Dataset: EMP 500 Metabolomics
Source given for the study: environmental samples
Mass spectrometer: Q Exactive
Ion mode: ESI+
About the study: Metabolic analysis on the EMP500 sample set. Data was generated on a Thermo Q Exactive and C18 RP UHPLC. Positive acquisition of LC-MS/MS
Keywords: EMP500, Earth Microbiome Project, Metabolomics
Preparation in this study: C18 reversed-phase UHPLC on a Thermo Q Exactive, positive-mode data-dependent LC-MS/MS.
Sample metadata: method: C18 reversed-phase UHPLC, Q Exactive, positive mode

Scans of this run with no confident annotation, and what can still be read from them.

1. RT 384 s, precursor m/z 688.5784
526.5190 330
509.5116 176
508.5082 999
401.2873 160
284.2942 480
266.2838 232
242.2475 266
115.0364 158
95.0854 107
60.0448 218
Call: By mass alone: 95.0854 C7H11+, 60.0448 C2H6NO+. No formula scored well. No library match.

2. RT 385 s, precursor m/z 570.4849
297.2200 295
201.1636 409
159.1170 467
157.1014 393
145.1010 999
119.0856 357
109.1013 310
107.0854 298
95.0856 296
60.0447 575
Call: By mass alone: 159.1170 C12H15+, 157.1014 C12H13+, 145.1010 C11H13+, 119.0856 C9H11+, 109.1013 C8H13+, 107.0854 C8H11+, 95.0856 C7H11+, 60.0447 C2H6NO+. Ranked ion formulas (unconfirmed): C37H64NO3+, score 0.44. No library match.

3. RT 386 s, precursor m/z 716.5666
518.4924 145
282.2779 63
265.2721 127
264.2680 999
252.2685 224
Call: Probably HexCer 34:1;O3, C40H77NO9, as [M+H]+.
Peak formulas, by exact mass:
252.2685: C17H34N+
264.2680: C18H34N+
282.2779: C18H36NO+
518.4924: C34H64NO2+ (C6H14O7 lost)
